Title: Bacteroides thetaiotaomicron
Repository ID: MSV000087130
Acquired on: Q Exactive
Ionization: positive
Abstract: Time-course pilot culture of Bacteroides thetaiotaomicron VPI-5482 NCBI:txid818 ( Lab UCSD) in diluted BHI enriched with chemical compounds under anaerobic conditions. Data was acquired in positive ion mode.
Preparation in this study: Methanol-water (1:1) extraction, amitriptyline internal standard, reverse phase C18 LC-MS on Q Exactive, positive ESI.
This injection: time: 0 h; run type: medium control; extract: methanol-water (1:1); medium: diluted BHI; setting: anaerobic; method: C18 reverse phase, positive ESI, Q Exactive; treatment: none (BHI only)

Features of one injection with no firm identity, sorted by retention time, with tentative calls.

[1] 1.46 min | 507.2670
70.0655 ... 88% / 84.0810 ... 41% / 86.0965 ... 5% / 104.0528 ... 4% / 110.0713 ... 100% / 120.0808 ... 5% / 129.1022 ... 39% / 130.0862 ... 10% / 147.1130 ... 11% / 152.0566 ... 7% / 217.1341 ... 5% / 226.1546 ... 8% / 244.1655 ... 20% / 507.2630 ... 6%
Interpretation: Fragments with one fitting formula: 147.1130 C6H15N2O2+, 130.0862 C6H12NO2+, 129.1022 C6H13N2O+, 110.0713 C5H8N3+, 84.0810 C5H10N+, 70.0655 C4H8N+.

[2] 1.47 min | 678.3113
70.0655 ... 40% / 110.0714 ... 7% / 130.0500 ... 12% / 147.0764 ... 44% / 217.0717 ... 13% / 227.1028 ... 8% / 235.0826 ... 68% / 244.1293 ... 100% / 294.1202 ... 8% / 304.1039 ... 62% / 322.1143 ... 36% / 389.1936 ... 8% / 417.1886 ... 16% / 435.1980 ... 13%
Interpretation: Fragments with one fitting formula: 147.0764 C5H11N2O3+, 130.0500 C5H8NO3+, 110.0714 C5H8N3+, 70.0655 C4H8N+.

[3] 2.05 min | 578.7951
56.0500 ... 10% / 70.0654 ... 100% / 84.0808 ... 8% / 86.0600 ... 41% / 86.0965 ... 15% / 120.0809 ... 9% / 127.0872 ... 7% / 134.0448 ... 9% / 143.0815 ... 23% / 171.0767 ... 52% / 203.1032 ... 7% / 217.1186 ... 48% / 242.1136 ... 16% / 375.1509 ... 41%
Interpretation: Fragments with one fitting formula: 171.0767 C7H11N2O3+, 143.0815 C6H11N2O2+, 127.0872 C6H11N2O+, 120.0809 C8H10N+, 86.0965 C5H12N+, 86.0600 C4H8NO+, 84.0808 C5H10N+, 70.0654 C4H8N+, 56.0500 C3H6N+.
